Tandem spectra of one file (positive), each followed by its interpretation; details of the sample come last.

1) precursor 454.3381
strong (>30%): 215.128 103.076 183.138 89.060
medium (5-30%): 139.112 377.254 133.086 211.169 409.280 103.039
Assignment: Likely formula C22H44O8 ([M+NH4]+, ion C22H48NO8+). Confidence 0.73. Observed at 8.2 min.
Peak formulas, by exact mass: m/z 89.060 C4H9O2+; m/z 103.039 C4H7O3+; m/z 103.076 C5H11O2+; m/z 139.112 C9H15O+; m/z 183.138 C11H19O2+; m/z 211.169 C13H23O2+; m/z 215.128 C11H19O4+; m/z 377.254 C19H37O7+ (C3H11NO lost); m/z 409.280 C20H41O8+ (C2H7N lost)

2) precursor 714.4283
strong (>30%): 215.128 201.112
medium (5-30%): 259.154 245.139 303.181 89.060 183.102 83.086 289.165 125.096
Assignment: Likely formula C33H60O15 ([M+NH4]+, ion C33H64NO15+). Likely class: Carboxylic acids and derivatives. Confidence 0.80. Observed at 8.5 min.
Chance of each structure for C33H60O15 [M+NH4]+: 0.17 O=C(O)CCCCCCCC(=O)OCCOCCOCCOCCOCCOCCOCCOCCOC(=O)CCCCCCC(=O)O (in silico); 0.83 something else
Peak formulas, by exact mass: m/z 83.086 C6H11+; m/z 89.060 C4H9O2+; m/z 125.096 C8H13O+; m/z 183.102 C10H15O3+; m/z 201.112 C10H17O4+; m/z 215.128 C11H19O4+; m/z 245.139 C12H21O5+; m/z 259.154 C13H23O5+; m/z 289.165 C14H25O6+; m/z 303.181 C15H27O6+

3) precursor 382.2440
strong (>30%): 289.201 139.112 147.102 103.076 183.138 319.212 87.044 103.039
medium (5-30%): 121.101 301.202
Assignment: Likely formula C17H32O8 ([M+NH4]+, ion C17H36NO8+). Confidence 0.88. Observed at 6.8 min.
Peak formulas, by exact mass: m/z 87.044 C4H7O2+; m/z 103.039 C4H7O3+; m/z 103.076 C5H11O2+; m/z 121.101 C9H13+; m/z 139.112 C9H15O+; m/z 147.102 C7H15O3+; m/z 183.138 C11H19O2+; m/z 289.201 C15H29O5+ (C2H7NO3 lost); m/z 301.202 C16H29O5+ (CH7NO3 lost); m/z 319.212 C16H31O6+ (CH5NO2 lost)

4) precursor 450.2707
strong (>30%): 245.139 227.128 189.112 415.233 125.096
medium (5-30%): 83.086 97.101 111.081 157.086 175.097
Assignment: Ion formula probably C21H40NO9+. Observed at 8.7 min.
Peak formulas, by exact mass: m/z 83.086 C6H11+; m/z 97.101 C7H13+; m/z 111.081 C7H11O+; m/z 125.096 C8H13O+; m/z 157.086 C8H13O3+; m/z 175.097 C8H15O4+; m/z 189.112 C9H17O4+; m/z 227.128 C12H19O4+; m/z 245.139 C12H21O5+; m/z 415.233 C21H35O8+ (H2O + NH3 lost)

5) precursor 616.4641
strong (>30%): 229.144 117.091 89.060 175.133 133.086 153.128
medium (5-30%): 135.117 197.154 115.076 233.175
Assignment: Likely PPG (10), CC(O)COC(C)COC(C)COC(C)COC(C)COC(C)COC(C)COC(C)COC(C)COC(C)CO or a close isomer (C30H62O11, [M+NH4]+). Likely class: Organooxygen compounds. Confidence 0.82. Observed at 9.1 min.
Chance of each structure for C30H62O11 [M+NH4]+: 0.44 PPG (10), CC(O)COC(C)COC(C)COC(C)COC(C)COC(C)COC(C)COC(C)COC(C)COC(C)CO; 0.05 CC(O)COC(C)COC(C)COC(C)COC(C)COCC(C)OCC(C)OCC(C)OCC(C)OCC(C)O; 0.51 something else
Peak formulas, by exact mass: m/z 89.060 C4H9O2+; m/z 115.076 C6H11O2+; m/z 117.091 C6H13O2+; m/z 135.117 C10H15+; m/z 153.128 C10H17O+; m/z 175.133 C9H19O3+; m/z 197.154 C12H21O2+; m/z 229.144 C12H21O4+; m/z 233.175 C12H25O4+

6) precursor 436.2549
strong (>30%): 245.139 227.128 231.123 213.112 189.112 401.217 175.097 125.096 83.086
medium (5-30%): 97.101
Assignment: Ion formula probably C20H38NO9+. Observed at 7.3 min.
Peak formulas, by exact mass: m/z 83.086 C6H11+; m/z 97.101 C7H13+; m/z 125.096 C8H13O+; m/z 175.097 C8H15O4+; m/z 189.112 C9H17O4+; m/z 213.112 C11H17O4+; m/z 227.128 C12H19O4+; m/z 231.123 C11H19O5+; m/z 245.139 C12H21O5+; m/z 401.217 C20H33O8+ (H2O + NH3 lost)

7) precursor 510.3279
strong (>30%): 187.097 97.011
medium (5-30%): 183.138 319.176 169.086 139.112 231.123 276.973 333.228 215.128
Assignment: Ion formula probably C24H48NO10+. Confidence 0.57. Observed at 8.3 min.
Peak formulas, by exact mass: m/z 139.112 C9H15O+; m/z 169.086 C9H13O3+; m/z 183.138 C11H19O2+; m/z 187.097 C9H15O4+; m/z 215.128 C11H19O4+; m/z 231.123 C11H19O5+; m/z 319.176 C15H27O7+; m/z 333.228 C17H33O6+

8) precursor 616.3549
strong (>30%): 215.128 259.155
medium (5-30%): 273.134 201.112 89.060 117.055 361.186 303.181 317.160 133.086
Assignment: Likely formula C27H50O14 ([M+NH4]+, ion C27H54NO14+). Likely class: Carboxylic acids and derivatives. This scan alone may not settle the call. Confidence 0.92. Observed at 7.0 min.
Peak formulas, by exact mass: m/z 89.060 C4H9O2+; m/z 117.055 C5H9O3+; m/z 201.112 C10H17O4+; m/z 215.128 C11H19O4+; m/z 259.155 C13H23O5+; m/z 273.134 C13H21O6+; m/z 303.181 C15H27O6+; m/z 317.160 C15H25O7+

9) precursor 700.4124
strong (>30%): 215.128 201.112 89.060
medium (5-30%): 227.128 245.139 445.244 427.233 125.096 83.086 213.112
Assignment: Likely formula C32H58O15 ([M+NH4]+, ion C32H62NO15+). This scan alone may not settle the call. Confidence 0.86. Observed at 7.9 min.
Peak formulas, by exact mass: m/z 83.086 C6H11+; m/z 89.060 C4H9O2+; m/z 125.096 C8H13O+; m/z 201.112 C10H17O4+; m/z 213.112 C11H17O4+; m/z 215.128 C11H19O4+; m/z 227.128 C12H19O4+; m/z 245.139 C12H21O5+

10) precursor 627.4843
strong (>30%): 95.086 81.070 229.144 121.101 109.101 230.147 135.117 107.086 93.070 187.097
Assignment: Likely formula C36H66O8 ([M+H]+, ion C36H67O8+). Confidence 0.80. Observed at 9.3 min.
Peak formulas, by exact mass: m/z 81.070 C6H9+; m/z 93.070 C7H9+; m/z 95.086 C7H11+; m/z 107.086 C8H11+; m/z 109.101 C8H13+; m/z 121.101 C9H13+; m/z 135.117 C10H15+; m/z 187.097 C9H15O4+; m/z 229.144 C12H21O4+

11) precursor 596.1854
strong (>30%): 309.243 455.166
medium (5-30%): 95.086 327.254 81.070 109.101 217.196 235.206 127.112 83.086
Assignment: Mass differences fit C2H8NO4P to 455.166. Small ions: 127.112 C8H15O+, 109.101 C8H13+, 95.086 C7H11+, 83.086 C6H11+, 81.070 C6H9+. No formula scored well. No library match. Observed at 9.1 min.

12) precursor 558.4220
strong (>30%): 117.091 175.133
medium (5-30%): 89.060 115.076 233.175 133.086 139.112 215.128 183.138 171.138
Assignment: [M+NH4]+ of C27H56O10; a weak lead is PPG (9), CC(O)COC(C)COC(C)COC(C)COC(C)COC(C)COC(C)COC(C)COC(C)CO or something close to it. Confidence 0.59. Observed at 8.5 min.
Chance of each structure for C27H56O10 [M+NH4]+: 0.17 PPG (9), CC(O)COC(C)COC(C)COC(C)COC(C)COC(C)COC(C)COC(C)COC(C)CO; 0.83 something else
Peak formulas, by exact mass: m/z 89.060 C4H9O2+; m/z 115.076 C6H11O2+; m/z 117.091 C6H13O2+; m/z 139.112 C9H15O+; m/z 171.138 C10H19O2+; m/z 175.133 C9H19O3+; m/z 183.138 C11H19O2+; m/z 215.128 C11H19O4+; m/z 233.175 C12H25O4+

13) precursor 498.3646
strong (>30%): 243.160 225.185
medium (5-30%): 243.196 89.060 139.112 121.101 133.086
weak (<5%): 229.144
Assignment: Likely formula C24H48O9 ([M+NH4]+, ion C24H52NO9+). This scan alone may not settle the call. Confidence 0.71. Observed at 8.6 min.
Peak formulas, by exact mass: m/z 89.060 C4H9O2+; m/z 121.101 C9H13+; m/z 139.112 C9H15O+; m/z 225.185 C14H25O2+; m/z 229.144 C12H21O4+; m/z 243.160 C13H23O4+; m/z 243.196 C14H27O3+

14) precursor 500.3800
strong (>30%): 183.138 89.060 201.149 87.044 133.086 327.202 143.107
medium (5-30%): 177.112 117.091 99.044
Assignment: Likely formula C24H50O9 ([M+NH4]+, ion C24H54NO9+). Likely class: Organooxygen compounds. Confidence 0.89. Observed at 7.8 min.
Peak formulas, by exact mass: m/z 87.044 C4H7O2+; m/z 89.060 C4H9O2+; m/z 99.044 C5H7O2+; m/z 117.091 C6H13O2+; m/z 143.107 C8H15O2+; m/z 183.138 C11H19O2+; m/z 201.149 C11H21O3+; m/z 327.202 C14H31O8+

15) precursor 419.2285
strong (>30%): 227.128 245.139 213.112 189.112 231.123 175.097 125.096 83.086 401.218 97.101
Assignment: Ion formula probably C20H35O9+. Observed at 7.4 min.
Peak formulas, by exact mass: m/z 83.086 C6H11+; m/z 97.101 C7H13+; m/z 125.096 C8H13O+; m/z 175.097 C8H15O4+; m/z 189.112 C9H17O4+; m/z 213.112 C11H17O4+; m/z 227.128 C12H19O4+; m/z 231.123 C11H19O5+; m/z 245.139 C12H21O5+; m/z 401.218 C20H33O8+ (H2O lost)

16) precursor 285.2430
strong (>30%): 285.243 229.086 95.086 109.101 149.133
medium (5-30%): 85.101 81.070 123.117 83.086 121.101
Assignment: Ion formula C17H33O3+; adduct and structure open. Possibly formed in the source. Confidence 1.00. Observed at 9.6 min.
Peak formulas, by exact mass: m/z 81.070 C6H9+; m/z 83.086 C6H11+; m/z 85.101 C6H13+; m/z 95.086 C7H11+; m/z 109.101 C8H13+; m/z 121.101 C9H13+; m/z 123.117 C9H15+; m/z 149.133 C11H17+; m/z 285.243 C17H33O3+ (precursor)

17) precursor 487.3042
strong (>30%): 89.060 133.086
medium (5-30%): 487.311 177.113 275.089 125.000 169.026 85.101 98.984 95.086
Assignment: Ion formula probably C22H48O9P+. Confidence 0.54. Observed at 9.6 min.
Chance of each structure for C22H47O9P [M+H]+: 0.29 CCCCCCCCCCCCOCCOCCOCCOCCOCCOP(=O)(O)O; 0.71 something else
Peak formulas, by exact mass: m/z 85.101 C6H13+; m/z 89.060 C4H9O2+; m/z 95.086 C7H11+; m/z 98.984 H4O4P+; m/z 125.000 C2H6O4P+; m/z 169.026 C4H10O5P+; m/z 275.089 C8H20O8P+

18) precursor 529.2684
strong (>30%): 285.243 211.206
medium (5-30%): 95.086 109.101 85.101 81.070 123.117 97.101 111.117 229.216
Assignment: Likely the lipid SQMG 14:0 (C23H44O11S, [M+H]+). Confidence 0.82. Observed at 9.5 min.
Peak formulas, by exact mass: m/z 81.070 C6H9+; m/z 85.101 C6H13+; m/z 95.086 C7H11+; m/z 97.101 C7H13+; m/z 109.101 C8H13+; m/z 111.117 C8H15+; m/z 123.117 C9H15+; m/z 211.206 C14H27O+; m/z 229.216 C14H29O2+; m/z 285.243 C17H33O3+

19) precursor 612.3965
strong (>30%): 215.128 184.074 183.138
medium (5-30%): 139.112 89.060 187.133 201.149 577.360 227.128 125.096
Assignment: Mass differences fit H2O + NH3 to 577.360. Small ions: 139.112 C9H15O+, 125.096 C8H13O+, 89.060 C4H9O2+. Often a marker: 89.060 (polyethylene glycol unit); isomers are possible. No formula scored well. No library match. Observed at 8.6 min.

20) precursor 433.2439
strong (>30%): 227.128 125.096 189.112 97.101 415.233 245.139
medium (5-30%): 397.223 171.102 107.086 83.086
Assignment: Probably not a sample metabolite as such: magnesium adduct ion, MgC18H39N3O5S+. Confidence 0.54. Observed at 8.0 min.

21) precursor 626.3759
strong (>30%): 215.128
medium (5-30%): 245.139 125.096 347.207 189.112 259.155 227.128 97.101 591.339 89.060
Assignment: Mass differences fit H2O + NH3 to 591.339. Ranked ion formulas (unconfirmed): C29H56NO13+ (93% of fragment height). Top candidate: [M+NH4]+ of C29H52O13. Assuming C29H56NO13+: assigned ions: 591.339 C29H51O12+, 347.207 C17H31O7+, 259.155 C13H23O5+, 245.139 C12H21O5+, 227.128 C12H19O4+, 215.128 C11H19O4+, 189.112 C9H17O4+, 125.096 C8H13O+, 97.101 C7H13+, 89.060 C4H9O2+. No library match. Observed at 8.1 min.

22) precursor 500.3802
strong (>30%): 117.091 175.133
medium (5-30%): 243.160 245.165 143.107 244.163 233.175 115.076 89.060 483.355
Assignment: Likely PPG (8), CC(O)COC(C)COC(C)COC(C)COC(C)COC(C)COC(C)COC(C)CO or a close isomer (C24H50O9, [M+NH4]+). Likely class: Organooxygen compounds. Confidence 0.75. Observed at 7.7 min.
Chance of each structure for C24H50O9 [M+NH4]+: 0.39 PPG (8), CC(O)COC(C)COC(C)COC(C)COC(C)COC(C)COC(C)COC(C)CO; 0.11 CC(O)COC(C)COC(C)COC(C)COCC(C)OCC(C)OCC(C)OCC(C)O; 0.07 OCCCOCCCOCCCOCCCOCCCOCCCOCCCOCCCO; 0.43 something else
Peak formulas, by exact mass: m/z 89.060 C4H9O2+; m/z 115.076 C6H11O2+; m/z 117.091 C6H13O2+; m/z 143.107 C8H15O2+; m/z 175.133 C9H19O3+; m/z 233.175 C12H25O4+; m/z 243.160 C13H23O4+

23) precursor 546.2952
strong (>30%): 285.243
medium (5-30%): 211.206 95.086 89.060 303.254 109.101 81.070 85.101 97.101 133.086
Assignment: Tentatively the lipid SQMG 14:0 (C23H44O11S, [M+NH4]+). Confidence 0.65. Observed at 9.5 min.
Peak formulas, by exact mass: m/z 81.070 C6H9+; m/z 85.101 C6H13+; m/z 89.060 C4H9O2+; m/z 95.086 C7H11+; m/z 97.101 C7H13+; m/z 109.101 C8H13+; m/z 211.206 C14H27O+; m/z 285.243 C17H33O3+; m/z 303.254 C17H35O4+

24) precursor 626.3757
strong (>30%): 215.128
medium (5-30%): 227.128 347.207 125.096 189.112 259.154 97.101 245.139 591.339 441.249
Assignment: Likely formula C29H52O13 ([M+NH4]+, ion C29H56NO13+). Likely class: Carboxylic acids and derivatives. This scan alone may not settle the call. Confidence 0.85. Observed at 8.2 min.
Chance of each structure for C29H52O13 [M+NH4]+: 0.17 O=C(O)CCCCCCCC(=O)OCCOCCOCCOCCOCCOCCOC(=O)CCCCCCC(=O)O (in silico); 0.83 something else
Peak formulas, by exact mass: m/z 97.101 C7H13+; m/z 125.096 C8H13O+; m/z 189.112 C9H17O4+; m/z 215.128 C11H19O4+; m/z 227.128 C12H19O4+; m/z 245.139 C12H21O5+; m/z 259.154 C13H23O5+; m/z 347.207 C17H31O7+; m/z 591.339 C29H51O12+ (H2O + NH3 lost)

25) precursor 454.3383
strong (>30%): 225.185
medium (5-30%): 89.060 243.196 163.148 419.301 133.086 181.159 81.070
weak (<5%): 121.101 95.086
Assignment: Ion formula probably C22H48NO8+. The call may need more than this one scan. Confidence 0.70. Observed at 8.7 min.
Peak formulas, by exact mass: m/z 81.070 C6H9+; m/z 89.060 C4H9O2+; m/z 95.086 C7H11+; m/z 121.101 C9H13+; m/z 163.148 C12H19+; m/z 181.159 C12H21O+; m/z 225.185 C14H25O2+; m/z 243.196 C14H27O3+; m/z 419.301 C22H43O7+ (H2O + NH3 lost)

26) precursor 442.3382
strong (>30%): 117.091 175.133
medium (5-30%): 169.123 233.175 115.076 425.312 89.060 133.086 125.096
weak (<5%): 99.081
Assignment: Tentatively PPG (7), CC(O)COC(C)COC(C)COC(C)COC(C)COC(C)COC(C)CO (C21H44O8, [M+NH4]+). Likely class: Organooxygen compounds. Confidence 0.65. Observed at 7.0 min.
Chance of each structure for C21H44O8 [M+NH4]+: 0.65 PPG (7), CC(O)COC(C)COC(C)COC(C)COC(C)COC(C)COC(C)CO; 0.04 CC(O)COCC(C)OCC(C)OCC(C)OCC(C)OCC(C)OCC(C)O; 0.31 something else
Peak formulas, by exact mass: m/z 89.060 C4H9O2+; m/z 99.081 C6H11O+; m/z 115.076 C6H11O2+; m/z 117.091 C6H13O2+; m/z 125.096 C8H13O+; m/z 169.123 C10H17O2+; m/z 175.133 C9H19O3+; m/z 233.175 C12H25O4+; m/z 425.312 C21H45O8+ (NH3 lost)

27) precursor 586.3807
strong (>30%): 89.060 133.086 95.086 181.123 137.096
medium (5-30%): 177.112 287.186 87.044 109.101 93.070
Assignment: Ion formula probably C27H56NO12+. Confidence 0.54. Observed at 7.7 min.
Peak formulas, by exact mass: m/z 87.044 C4H7O2+; m/z 89.060 C4H9O2+; m/z 93.070 C7H9+; m/z 95.086 C7H11+; m/z 109.101 C8H13+; m/z 137.096 C9H13O+; m/z 181.123 C11H17O2+; m/z 287.186 C15H27O5+

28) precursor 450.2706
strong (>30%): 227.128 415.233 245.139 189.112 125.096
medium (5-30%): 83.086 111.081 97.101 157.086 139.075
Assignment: Ion formula probably C21H40NO9+. Observed at 8.8 min.
Peak formulas, by exact mass: m/z 83.086 C6H11+; m/z 97.101 C7H13+; m/z 111.081 C7H11O+; m/z 125.096 C8H13O+; m/z 139.075 C8H11O2+; m/z 157.086 C8H13O3+; m/z 189.112 C9H17O4+; m/z 227.128 C12H19O4+; m/z 245.139 C12H21O5+; m/z 415.233 C21H35O8+ (H2O + NH3 lost)

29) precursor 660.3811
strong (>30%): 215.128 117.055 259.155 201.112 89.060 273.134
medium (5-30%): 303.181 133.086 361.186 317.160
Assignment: Likely formula C29H54O15 ([M+NH4]+, ion C29H58NO15+). Likely class: Carboxylic acids and derivatives. This scan alone may not settle the call. Confidence 0.91. Observed at 7.1 min.
Chance of each structure for C29H54O15 [M+NH4]+: 0.19 O=C(O)CCCCCCCC(=O)OCCOCCOCCOCCOCCOCCOCCOCCOCCOCC(=O)O (in silico); 0.81 something else
Peak formulas, by exact mass: m/z 89.060 C4H9O2+; m/z 117.055 C5H9O3+; m/z 201.112 C10H17O4+; m/z 215.128 C11H19O4+; m/z 259.155 C13H23O5+; m/z 273.134 C13H21O6+; m/z 303.181 C15H27O6+; m/z 317.160 C15H25O7+; m/z 361.186 C17H29O8+

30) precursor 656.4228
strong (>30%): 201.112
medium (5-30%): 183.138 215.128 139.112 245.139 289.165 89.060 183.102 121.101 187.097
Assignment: [M+NH4]+ of C31H58O13; a weak lead is CCCCCCCCC(=O)OCCOCCOCCOCCOCCOCCOCCOCCOC(=O)CCCCC(=O)O or something close to it. Confidence 0.50. Observed at 8.7 min.
Peak formulas, by exact mass: m/z 89.060 C4H9O2+; m/z 121.101 C9H13+; m/z 139.112 C9H15O+; m/z 183.102 C10H15O3+; m/z 183.138 C11H19O2+; m/z 187.097 C9H15O4+; m/z 201.112 C10H17O4+; m/z 215.128 C11H19O4+; m/z 245.139 C12H21O5+; m/z 289.165 C14H25O6+

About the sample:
Source given for the study: environmental samples
MS platform: Q Exactive
Material: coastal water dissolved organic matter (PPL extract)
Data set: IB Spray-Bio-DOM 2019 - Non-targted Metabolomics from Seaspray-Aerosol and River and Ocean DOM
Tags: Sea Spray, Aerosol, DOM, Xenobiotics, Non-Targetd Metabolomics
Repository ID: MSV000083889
